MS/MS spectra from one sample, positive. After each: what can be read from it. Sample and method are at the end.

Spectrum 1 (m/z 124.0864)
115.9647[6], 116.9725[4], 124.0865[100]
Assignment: Best ion formula, uncertain: C6H10N3+. This scan alone may not settle the call. RT = 426 s

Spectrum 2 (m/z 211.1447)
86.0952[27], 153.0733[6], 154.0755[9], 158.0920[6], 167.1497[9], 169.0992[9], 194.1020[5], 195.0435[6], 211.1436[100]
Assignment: Best ion formula, uncertain: C11H19N2O2+. RT = 513 s

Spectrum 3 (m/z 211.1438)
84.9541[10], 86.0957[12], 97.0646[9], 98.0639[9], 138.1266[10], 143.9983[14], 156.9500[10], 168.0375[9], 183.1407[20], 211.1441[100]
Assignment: Best ion formula, uncertain: C11H19N2O2+. This scan alone may not settle the call. RT = 616 s

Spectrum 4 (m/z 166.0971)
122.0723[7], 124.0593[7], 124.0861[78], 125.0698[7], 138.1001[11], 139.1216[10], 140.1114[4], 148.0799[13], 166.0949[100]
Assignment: Mass differences fit C2H2O to 124.0861. Ranked ion formulas (unconfirmed): C8H12N3O+ 0.14. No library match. RT = 560 s

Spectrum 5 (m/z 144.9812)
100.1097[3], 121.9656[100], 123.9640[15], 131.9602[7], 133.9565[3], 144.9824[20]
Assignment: Reads as inorganic or metal-containing ion. This scan alone may not settle the call. RT = 599 s

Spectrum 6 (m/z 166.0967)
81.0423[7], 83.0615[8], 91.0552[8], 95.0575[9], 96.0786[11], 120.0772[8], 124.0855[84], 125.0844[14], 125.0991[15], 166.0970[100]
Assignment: Likely formula C8H11N3O ([M+H]+, ion C8H12N3O+). This scan alone may not settle the call. RT = 593 s.
Fragment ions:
m/z 83.0615 C4H7N2+ loss of C4H5NO
m/z 91.0552 C7H7+ loss of CH5N3O
m/z 124.0855 C6H10N3+ loss of C2H2O
m/z 166.0970 C8H12N3O+ (precursor)
Chance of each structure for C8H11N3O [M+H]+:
7% N-(2,5-dimethylpyrimidin-4-yl)acetamide, CC(=O)Nc1nc(C)ncc1C (in silico)
3% CC(=O)Nc1cnc(C)nc1C (in silico)
3% CC(=O)Nc1nc(C)cnc1C (in silico)
87% not listed

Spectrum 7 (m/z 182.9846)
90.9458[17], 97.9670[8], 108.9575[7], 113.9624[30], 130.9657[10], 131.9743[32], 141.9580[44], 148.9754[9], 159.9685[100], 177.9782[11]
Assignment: Reads as inorganic or metal-containing ion. RT = 608 s

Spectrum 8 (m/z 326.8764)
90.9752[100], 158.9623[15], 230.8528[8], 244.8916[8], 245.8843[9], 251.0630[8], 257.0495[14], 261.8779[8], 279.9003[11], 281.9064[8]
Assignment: Probably not a sample metabolite as such: salt cluster ion, C2H6O6Cl2Na4K+. This scan alone may not settle the call. RT = 588 s

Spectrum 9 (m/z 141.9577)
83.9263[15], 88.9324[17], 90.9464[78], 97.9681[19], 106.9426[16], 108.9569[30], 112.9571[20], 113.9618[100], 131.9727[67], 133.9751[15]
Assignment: Reads as inorganic or metal-containing ion. RT = 608 s

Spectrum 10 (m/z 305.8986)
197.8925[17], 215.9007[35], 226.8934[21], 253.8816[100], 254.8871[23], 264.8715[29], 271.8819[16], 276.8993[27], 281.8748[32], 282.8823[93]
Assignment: Reads as inorganic or metal-containing ion. RT = 615 s

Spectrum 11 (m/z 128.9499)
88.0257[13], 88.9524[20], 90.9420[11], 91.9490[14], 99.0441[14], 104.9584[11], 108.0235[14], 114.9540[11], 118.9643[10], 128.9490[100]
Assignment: Best ion formula, uncertain: C2H3Cl2O2+. This scan alone may not settle the call. Much of the strong signal is not assigned to this ion. RT = 618 s

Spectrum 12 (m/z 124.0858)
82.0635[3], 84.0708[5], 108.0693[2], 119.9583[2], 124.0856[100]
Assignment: Composition C6H10N3+; not identified further. This scan alone may not settle the call. RT = 482 s

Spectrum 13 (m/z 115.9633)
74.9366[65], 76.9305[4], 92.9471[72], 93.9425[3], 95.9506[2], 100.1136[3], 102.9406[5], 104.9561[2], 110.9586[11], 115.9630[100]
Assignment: Reads as inorganic or metal-containing ion. RT = 601 s

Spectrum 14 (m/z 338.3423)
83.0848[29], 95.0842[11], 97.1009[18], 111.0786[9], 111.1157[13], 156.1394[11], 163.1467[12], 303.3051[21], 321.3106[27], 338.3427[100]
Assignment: Probably FA 22:1 amide, C22H43NO, as [M+H]+. RT = 469 s.
Fragment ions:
m/z 83.0848 C6H11+
m/z 95.0842 C7H11+
m/z 97.1009 C7H13+
m/z 111.0786 C7H11O+
m/z 111.1157 C8H15+
m/z 156.1394 C9H18NO+
m/z 163.1467 C12H19+
m/z 303.3051 C22H39+ loss of H2O + NH3
m/z 338.3427 C22H44NO+ (precursor)

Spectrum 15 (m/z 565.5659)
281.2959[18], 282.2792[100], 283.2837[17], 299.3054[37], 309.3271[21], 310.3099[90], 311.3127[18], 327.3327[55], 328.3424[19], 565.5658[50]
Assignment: Likely N-[2-(hexadecanoylamino)ethyl]octadecanamide, CCCCCCCCCCCCCCCCCC(=O)NCCNC(=O)CCCCCCCCCCCCCCC or a close isomer (C36H72N2O2, [M+H]+). RT = 573 s.
Fragment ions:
m/z 281.2959 C18H37N2+
m/z 282.2792 C18H36NO+
m/z 299.3054 C18H39N2O+
m/z 309.3271 C20H41N2+
m/z 310.3099 C20H40NO+
m/z 565.5658 C36H73N2O2+ (precursor)
Chance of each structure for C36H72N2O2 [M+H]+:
72% N-[2-(hexadecanoylamino)ethyl]octadecanamide, CCCCCCCCCCCCCCCCCC(=O)NCCNC(=O)CCCCCCCCCCCCCCC
28% not listed

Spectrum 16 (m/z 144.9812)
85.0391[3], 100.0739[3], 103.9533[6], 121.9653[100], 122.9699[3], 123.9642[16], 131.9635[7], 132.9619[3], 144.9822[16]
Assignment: Reads as inorganic or metal-containing ion. RT = 533 s

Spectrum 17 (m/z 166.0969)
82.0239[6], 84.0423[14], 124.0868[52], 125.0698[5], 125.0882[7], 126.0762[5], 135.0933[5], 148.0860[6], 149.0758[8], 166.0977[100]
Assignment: Likely formula C8H11N3O ([M+H]+, ion C8H12N3O+). Class: Organonitrogen compounds. This scan alone may not settle the call. RT = 531 s.
Fragment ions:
m/z 124.0868 C6H10N3+ loss of C2H2O
m/z 125.0698 C6H9N2O+ loss of C2H3N
m/z 148.0860 C8H10N3+ loss of H2O
m/z 166.0977 C8H12N3O+ (precursor)

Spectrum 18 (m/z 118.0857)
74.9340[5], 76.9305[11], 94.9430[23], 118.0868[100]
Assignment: Best ion formula, uncertain: C5H12NO2+. This scan alone may not settle the call. RT = 463 s

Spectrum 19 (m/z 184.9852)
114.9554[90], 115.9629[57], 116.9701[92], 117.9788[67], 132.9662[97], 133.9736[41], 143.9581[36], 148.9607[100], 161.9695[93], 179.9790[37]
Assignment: Reads as inorganic or metal-containing ion. RT = 601 s

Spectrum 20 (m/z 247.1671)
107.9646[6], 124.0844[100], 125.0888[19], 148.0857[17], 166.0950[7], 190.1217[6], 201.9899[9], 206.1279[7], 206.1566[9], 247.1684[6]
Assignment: Composition C12H19N6+; not identified further. This scan alone may not settle the call. Much of the strong signal is not assigned to this ion. RT = 594 s

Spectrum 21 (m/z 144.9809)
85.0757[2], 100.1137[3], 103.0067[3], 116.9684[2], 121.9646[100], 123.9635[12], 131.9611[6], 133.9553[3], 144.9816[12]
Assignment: Reads as inorganic or metal-containing ion. RT = 565 s

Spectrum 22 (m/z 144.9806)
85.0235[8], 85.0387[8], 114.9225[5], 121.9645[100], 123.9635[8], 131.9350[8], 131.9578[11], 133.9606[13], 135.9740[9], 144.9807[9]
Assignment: Best ion formula, uncertain: C2H7ClO3P+. This scan alone may not settle the call. Much of the strong signal is not assigned to this ion. RT = 501 s

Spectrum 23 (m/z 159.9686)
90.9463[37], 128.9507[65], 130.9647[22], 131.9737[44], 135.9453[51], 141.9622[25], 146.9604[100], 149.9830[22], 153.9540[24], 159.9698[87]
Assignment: Reads as inorganic or metal-containing ion. RT = 609 s

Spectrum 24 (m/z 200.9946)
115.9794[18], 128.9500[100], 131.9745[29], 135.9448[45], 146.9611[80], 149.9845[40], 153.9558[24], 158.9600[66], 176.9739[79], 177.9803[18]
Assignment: Reads as inorganic or metal-containing ion. RT = 616 s

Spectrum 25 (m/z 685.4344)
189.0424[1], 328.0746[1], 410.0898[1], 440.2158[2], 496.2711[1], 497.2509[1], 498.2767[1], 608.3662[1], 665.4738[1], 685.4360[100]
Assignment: Best ion formula, uncertain: C42H63NaO4P+. This ion alone may not settle the call. RT = 589 s

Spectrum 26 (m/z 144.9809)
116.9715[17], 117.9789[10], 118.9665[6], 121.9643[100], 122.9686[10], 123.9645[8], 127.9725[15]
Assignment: Reads as inorganic or metal-containing ion. RT = 456 s

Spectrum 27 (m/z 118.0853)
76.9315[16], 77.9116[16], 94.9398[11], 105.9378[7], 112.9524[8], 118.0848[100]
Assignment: Composition C5H12NO2+; not identified further. This scan alone may not settle the call. RT = 514 s

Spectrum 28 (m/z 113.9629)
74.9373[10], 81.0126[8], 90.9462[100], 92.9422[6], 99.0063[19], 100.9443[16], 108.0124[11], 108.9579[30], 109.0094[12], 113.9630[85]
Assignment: Reads as inorganic or metal-containing ion. RT = 603 s

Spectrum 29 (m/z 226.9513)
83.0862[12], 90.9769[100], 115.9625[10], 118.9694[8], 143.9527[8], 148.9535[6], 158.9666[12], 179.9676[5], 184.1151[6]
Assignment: Probably not a sample metabolite as such: salt cluster ion, C3HO4F3Na3+. This scan alone may not settle the call. RT = 596 s

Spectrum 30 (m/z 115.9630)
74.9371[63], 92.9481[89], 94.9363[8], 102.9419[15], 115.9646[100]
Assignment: Reads as inorganic or metal-containing ion. RT = 450 s

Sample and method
Organism or sample type: Escherichia coli
Acquired on: maXis 4G
Sample: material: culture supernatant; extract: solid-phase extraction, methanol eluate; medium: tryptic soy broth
Project: AMG Bloom Attack
Accession: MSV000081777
